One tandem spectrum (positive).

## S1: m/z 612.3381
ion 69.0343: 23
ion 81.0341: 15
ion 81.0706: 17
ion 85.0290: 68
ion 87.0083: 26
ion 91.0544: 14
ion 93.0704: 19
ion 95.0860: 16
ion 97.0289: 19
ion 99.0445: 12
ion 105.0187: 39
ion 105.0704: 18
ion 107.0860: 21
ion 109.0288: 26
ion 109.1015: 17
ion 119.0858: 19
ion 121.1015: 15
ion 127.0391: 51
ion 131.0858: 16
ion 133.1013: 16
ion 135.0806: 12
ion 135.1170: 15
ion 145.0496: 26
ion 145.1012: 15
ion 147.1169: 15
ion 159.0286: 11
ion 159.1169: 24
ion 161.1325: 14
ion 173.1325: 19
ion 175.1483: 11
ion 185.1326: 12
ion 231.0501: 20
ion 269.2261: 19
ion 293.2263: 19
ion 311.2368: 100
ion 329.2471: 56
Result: Ion formula probably C31H50NO11+. Confidence 0.68. Collision energy 27.5.
Peak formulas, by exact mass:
  m/z 329.2471 C22H33O2+
  m/z 311.2368 C22H31O+
  m/z 293.2263 C22H29+
  m/z 269.2261 C20H29+
  m/z 231.0501 C9H11O7+
  m/z 185.1326 C14H17+
  m/z 175.1483 C13H19+
  m/z 173.1325 C13H17+
  m/z 161.1325 C12H17+
  m/z 159.1169 C12H15+
  m/z 159.0286 C6H7O5+
  m/z 147.1169 C11H15+
  m/z 145.1012 C11H13+
  m/z 145.0496 C6H9O4+
  m/z 135.1170 C10H15+
  m/z 135.0806 C9H11O+
  m/z 133.1013 C10H13+
  m/z 131.0858 C10H11+
  m/z 127.0391 C6H7O3+
  m/z 121.1015 C9H13+
  m/z 119.0858 C9H11+
  m/z 109.1015 C8H13+
  m/z 109.0288 C6H5O2+
  m/z 107.0860 C8H11+
  m/z 105.0704 C8H9+
  m/z 105.0187 C3H5O4+
  m/z 99.0445 C5H7O2+
  m/z 97.0289 C5H5O2+
  m/z 95.0860 C7H11+
  m/z 93.0704 C7H9+
  m/z 91.0544 C7H7+
  m/z 87.0083 C3H3O3+
  m/z 85.0290 C4H5O2+
  m/z 81.0706 C6H9+
  m/z 81.0341 C5H5O+
  m/z 69.0343 C4H5O+

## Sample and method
Study organism: Sagittaria trifolia
MS platform: Q Exactive
Dataset: Reference metabolome of Sagittaria trifolia, several tissues, redundant spectra removed
